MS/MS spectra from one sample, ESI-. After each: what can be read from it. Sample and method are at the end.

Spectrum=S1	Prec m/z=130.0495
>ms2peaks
130.0496 | 115 <C5H8NO3- (precursor)>
113.0227 | 34
112.0392 | 60 <C5H6NO2- (H2O lost)>
101.0228 | 51 <C4H5O3- (CH3N lost)>
88.0389 | 334 <C3H6NO2- (C2H2O lost)>
87.0437 | 110 <C4H7O2- (HNCO lost)>
87.0074 | 105 <C3H3O3- (C2H5N lost)>
86.0595 | 62 <C4H8NO- (CO2 lost)>
86.0313 | 107
85.0641 | 35
85.0280 | 999 <C4H5O2- (CH3NO lost)>
73.0281 | 81 <C3H5O2- (C2H3NO lost)>
71.0121 | 39
59.0121 | 34
57.0330 | 30
Call: C5H8NO3-; most likely C5H9NO3 as [M-H]-. No structure assigned. Confidence 0.86. The spectrum may be mixed. tR 70 s. Energy setting: 30.

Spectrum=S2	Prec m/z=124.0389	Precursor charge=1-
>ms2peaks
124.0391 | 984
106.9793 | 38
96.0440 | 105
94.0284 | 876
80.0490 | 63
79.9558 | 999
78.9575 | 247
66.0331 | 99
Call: Composition C6H6NO2-; not identified further. The spectrum may be mixed. tR 79 s. Energy setting: 30.

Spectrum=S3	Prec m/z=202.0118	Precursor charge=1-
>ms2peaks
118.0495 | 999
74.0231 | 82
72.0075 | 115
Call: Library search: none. No formula scored well. Fragments with one fitting formula: 118.0495 C4H8NO3-, 74.0231 C2H4NO2-, 72.0075 C2H2NO2-. tR 90 s. Energy setting: 30.

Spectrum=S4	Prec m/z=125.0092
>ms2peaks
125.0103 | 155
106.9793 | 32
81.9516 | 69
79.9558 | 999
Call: Reads as inorganic or metal-containing ion. Confidence 0.80. tR 88 s. Energy setting: 30.

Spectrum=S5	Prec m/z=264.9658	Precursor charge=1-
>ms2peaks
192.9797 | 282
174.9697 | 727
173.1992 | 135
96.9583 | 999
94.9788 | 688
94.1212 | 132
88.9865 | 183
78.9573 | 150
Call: Reads as inorganic or metal-containing ion. Confidence 0.65. tR 74 s. Energy setting: 30.

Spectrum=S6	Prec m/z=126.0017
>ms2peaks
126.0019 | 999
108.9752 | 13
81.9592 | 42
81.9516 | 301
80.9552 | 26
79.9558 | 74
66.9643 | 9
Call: Reads as inorganic or metal-containing ion. Confidence 0.80. tR 87 s. Energy setting: 30.

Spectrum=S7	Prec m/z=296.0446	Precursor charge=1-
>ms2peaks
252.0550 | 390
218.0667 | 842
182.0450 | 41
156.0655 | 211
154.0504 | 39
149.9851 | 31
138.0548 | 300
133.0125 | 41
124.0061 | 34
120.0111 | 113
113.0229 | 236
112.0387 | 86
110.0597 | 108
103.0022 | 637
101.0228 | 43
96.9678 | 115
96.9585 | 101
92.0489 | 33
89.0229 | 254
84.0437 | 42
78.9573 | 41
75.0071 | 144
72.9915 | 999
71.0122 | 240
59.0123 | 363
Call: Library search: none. Ranked ion formulas (unconfirmed): C9H14NO8S- 0.52. Top candidate: [M-H]- of C9H15NO8S. If C9H14NO8S-: main product ions: 252.0550 C8H14NO6S-, 218.0667 C8H12NO6-, 182.0450 C8H8NO4-, 156.0655 C7H10NO3-, 138.0548 C7H8NO2-, 133.0125 C4H5O5-, 120.0111 C3H6NO2S-, 113.0229 C5H5O3-, 112.0387 C5H6NO2-, 110.0597 C6H8NO-, 103.0022 C3H3O4-, 101.0228 C4H5O3-, 96.9585 HO4S-, 89.0229 C3H5O3-, 84.0437 C4H6NO-, 75.0071 C2H3O3-, 72.9915 C2HO3-, 71.0122 C3H3O2-, 59.0123 C2H3O2-. Mass differences fit CO2 to 252.0550, C6H8O6 to 120.0111. tR 75 s. Energy setting: 30.

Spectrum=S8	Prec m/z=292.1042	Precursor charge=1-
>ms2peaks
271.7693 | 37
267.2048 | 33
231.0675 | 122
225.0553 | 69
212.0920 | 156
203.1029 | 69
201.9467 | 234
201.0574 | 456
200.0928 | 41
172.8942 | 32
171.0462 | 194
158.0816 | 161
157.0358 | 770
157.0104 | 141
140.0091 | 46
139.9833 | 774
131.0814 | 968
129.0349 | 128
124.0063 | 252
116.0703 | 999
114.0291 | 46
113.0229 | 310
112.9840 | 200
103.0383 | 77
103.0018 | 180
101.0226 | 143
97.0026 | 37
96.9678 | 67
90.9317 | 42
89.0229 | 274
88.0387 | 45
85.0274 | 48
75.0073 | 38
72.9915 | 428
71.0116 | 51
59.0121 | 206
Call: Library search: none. No formula scored well. Mass differences fit C6H8O6 to 116.0703, C8H13NO5 to 89.0229. Fragments with one fitting formula: 116.0703 C5H10NO2-, 103.0383 C4H7O3-, 103.0018 C3H3O4-, 89.0229 C3H5O3-, 72.9915 C2HO3-, 71.0116 C3H3O2-, 59.0121 C2H3O2-. tR 94 s. Energy setting: 30.

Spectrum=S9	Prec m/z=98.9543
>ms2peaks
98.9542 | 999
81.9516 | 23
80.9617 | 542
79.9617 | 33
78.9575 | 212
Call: Reads as inorganic or metal-containing ion. Confidence 0.80. The spectrum may be mixed. tR 76 s. Energy setting: 30.

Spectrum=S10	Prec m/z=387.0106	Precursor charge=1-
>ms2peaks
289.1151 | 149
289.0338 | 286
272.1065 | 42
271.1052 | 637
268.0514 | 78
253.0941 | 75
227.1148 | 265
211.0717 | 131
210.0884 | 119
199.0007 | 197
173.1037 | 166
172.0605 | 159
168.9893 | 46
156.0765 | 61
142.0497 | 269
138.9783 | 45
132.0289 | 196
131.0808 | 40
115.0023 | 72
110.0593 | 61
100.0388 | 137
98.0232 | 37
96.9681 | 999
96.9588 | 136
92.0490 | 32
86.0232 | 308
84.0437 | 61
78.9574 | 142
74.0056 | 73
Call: Best ion formula, uncertain: C7H17O14P2-. Another ion of the same compound would help confirm this. tR 77 s. Energy setting: 30.

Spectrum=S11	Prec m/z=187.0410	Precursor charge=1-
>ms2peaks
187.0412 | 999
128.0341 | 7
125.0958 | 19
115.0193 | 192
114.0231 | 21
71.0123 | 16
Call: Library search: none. Ranked ion formulas (unconfirmed): C8H11O3S- 0.17; C11H7O3- 0.12. Fragments with one fitting formula: 71.0123 C3H3O2-. tR 83 s. Energy setting: 30.

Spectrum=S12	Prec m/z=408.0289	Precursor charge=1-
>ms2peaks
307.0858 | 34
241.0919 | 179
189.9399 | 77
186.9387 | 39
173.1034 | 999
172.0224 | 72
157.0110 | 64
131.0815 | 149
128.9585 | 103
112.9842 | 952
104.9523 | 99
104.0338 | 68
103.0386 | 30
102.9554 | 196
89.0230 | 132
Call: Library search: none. No formula scored well. Fragments with one fitting formula: 104.0338 C3H6NO3-, 89.0230 C3H5O3-. tR 93 s. Energy setting: 30.

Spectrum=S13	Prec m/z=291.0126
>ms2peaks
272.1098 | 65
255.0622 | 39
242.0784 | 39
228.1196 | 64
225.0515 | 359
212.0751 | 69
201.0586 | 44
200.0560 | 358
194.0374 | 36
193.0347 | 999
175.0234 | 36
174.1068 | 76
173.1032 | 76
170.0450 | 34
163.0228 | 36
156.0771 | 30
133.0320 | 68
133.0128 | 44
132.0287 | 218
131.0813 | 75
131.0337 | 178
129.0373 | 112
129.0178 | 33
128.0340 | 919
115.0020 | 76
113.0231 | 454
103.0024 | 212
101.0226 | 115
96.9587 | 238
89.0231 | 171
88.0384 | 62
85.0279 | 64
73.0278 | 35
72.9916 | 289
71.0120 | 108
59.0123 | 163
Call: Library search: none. No formula scored well. Mass differences fit H3PO4 to 193.0347. Fragments with one fitting formula: 115.0020 C4H3O4-, 103.0024 C3H3O4-, 89.0231 C3H5O3-, 88.0384 C3H6NO2-, 72.9916 C2HO3-, 71.0120 C3H3O2-, 59.0123 C2H3O2-. tR 80 s. Energy setting: 30.

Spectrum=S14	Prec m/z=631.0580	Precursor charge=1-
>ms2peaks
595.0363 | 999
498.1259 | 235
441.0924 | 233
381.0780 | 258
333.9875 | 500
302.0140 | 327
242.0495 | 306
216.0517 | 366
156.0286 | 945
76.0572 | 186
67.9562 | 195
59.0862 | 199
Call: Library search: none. No formula scored well. Mass differences fit 2 H2O to 595.0363. Fragments with one fitting formula: 59.0862 C4H11-. tR 70 s. Energy setting: 30.

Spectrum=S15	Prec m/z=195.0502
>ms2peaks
195.0504 | 999 <C6H11O7- (precursor)>
177.0396 | 182 <C6H9O6- (H2O lost)>
176.9348 | 42
159.0289 | 107 <C6H7O5- (2 H2O lost)>
158.9243 | 20
141.0184 | 26 <C6H5O4- (3 H2O lost)>
129.0181 | 281 <C5H5O4- (CH6O3 lost)>
111.0073 | 27 <C5H3O3- (CH8O4 lost)>
101.0229 | 23 <C4H5O3- (C2H6O4 lost)>
99.0073 | 130 <C4H3O3- (C2H8O4 lost)>
96.9681 | 517
89.0229 | 91 <C3H5O3- (C3H6O4 lost)>
87.0072 | 73 <C3H3O3- (C3H8O4 lost)>
85.0280 | 46 <C4H5O2- (C2H6O5 lost)>
78.9575 | 55
75.0072 | 561 <C2H3O3- (C4H8O4 lost)>
72.9915 | 28 <C2HO3- (C4H10O4 lost)>
71.0122 | 34 <C3H3O2- (C3H8O5 lost)>
59.0123 | 103 <C2H3O2- (C4H8O5 lost)>
57.0330 | 25 <C3H5O- (C3H6O6 lost)>
Call: [M-H]- of C6H12O7; probably Gluconic acid, O=C(O)C(O)C(O)C(O)C(O)CO or a near isomer. Confidence 0.89. The spectrum may be mixed. tR 80 s. Energy setting: 30.
Candidates for C6H12O7 [M-H]-, with the chance of each: Gluconic acid, O=C(O)C(O)C(O)C(O)C(O)CO, p=0.89; not listed, p=0.11

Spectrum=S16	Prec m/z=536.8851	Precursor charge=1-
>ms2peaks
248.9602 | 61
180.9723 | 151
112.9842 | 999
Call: Reads as inorganic or metal-containing ion. Confidence 0.80. tR 92 s. Energy setting: 30.

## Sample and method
Organism or sample type: Mus musculus
Acquired on: Thermo Q Exactive Orbitrap
Sample: time: day 21 after surgery; material: kidney; method: negative mode; treatment: unilateral ischemia-reperfusion (UIR); strain: C57BL/6; chromatography: Reversed phase; ACQUITY UPLC® HSS T3 column
Study: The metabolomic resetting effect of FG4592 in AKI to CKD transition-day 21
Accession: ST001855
